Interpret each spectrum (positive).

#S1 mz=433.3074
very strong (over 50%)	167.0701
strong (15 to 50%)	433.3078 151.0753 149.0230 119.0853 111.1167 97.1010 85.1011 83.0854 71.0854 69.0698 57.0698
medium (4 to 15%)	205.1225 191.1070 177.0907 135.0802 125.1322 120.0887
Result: Likely formula C28H42O2 ([M+Na]+, ion C28H42NaO2+). Another ion of the same compound would help confirm this. Confidence 0.79. tR 21.7 min.

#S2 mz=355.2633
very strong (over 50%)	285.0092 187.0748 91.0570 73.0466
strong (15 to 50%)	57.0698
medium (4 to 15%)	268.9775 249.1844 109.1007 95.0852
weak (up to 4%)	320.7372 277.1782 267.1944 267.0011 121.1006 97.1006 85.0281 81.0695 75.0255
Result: Tentative composition C24H35O2+. This spectrum alone may not be enough to confirm it. Some main peaks are unassigned, so the spectrum may be mixed. tR 21.7 min.

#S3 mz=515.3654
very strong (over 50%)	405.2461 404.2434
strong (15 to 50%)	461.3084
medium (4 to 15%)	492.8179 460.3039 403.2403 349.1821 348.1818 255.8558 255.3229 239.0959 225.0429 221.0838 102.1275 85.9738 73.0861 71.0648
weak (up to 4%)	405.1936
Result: Composition C32H52O3P+; not identified further. This scan alone may not settle the call. Some main peaks are unassigned, so the spectrum may be mixed. tR 21.7 min.

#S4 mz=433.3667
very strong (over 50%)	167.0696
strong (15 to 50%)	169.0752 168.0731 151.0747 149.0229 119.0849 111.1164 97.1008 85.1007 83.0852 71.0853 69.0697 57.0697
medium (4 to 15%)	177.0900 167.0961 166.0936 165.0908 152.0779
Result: Fragments with one fitting formula: 111.1164 C8H15+, 97.1008 C7H13+, 71.0853 C5H11+, 69.0697 C5H9+, 57.0697 C4H9+. tR 21.7 min.

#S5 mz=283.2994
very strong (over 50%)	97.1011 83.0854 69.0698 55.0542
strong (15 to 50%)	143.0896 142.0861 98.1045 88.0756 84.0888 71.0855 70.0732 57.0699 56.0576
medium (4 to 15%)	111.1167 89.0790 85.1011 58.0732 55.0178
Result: Assigned ions: 83.0854 C6H11+, 69.0698 C5H9+, 55.0542 C4H7+. A weak lead: FOH 19:1, C19H38O, [M+H]+. Confidence 0.51. tR 21.7 min.

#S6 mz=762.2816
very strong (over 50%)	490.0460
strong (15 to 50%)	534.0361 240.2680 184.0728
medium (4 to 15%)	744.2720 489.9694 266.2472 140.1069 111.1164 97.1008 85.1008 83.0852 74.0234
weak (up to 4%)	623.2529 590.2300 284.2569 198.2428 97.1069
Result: Fragments with one fitting formula: 111.1164 C8H15+, 97.1008 C7H13+, 83.0852 C6H11+, 74.0234 C2H4NO2+. tR 21.7 min.

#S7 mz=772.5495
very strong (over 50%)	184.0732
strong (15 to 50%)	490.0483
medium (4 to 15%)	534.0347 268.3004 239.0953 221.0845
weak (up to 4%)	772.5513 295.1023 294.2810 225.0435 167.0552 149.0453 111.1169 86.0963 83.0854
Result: A weak lead: PC 34:3;O, C42H78NO9P, [M+H]+. Confidence 0.65. tR 21.7 min.

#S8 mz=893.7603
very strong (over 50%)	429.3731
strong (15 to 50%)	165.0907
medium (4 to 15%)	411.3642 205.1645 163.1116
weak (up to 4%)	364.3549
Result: Composition C58H101O6+; not identified further. tR 21.7 min.

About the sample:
Organism or sample type: Homo sapiens
Acquired on: Orbitrap Eclipse
Material: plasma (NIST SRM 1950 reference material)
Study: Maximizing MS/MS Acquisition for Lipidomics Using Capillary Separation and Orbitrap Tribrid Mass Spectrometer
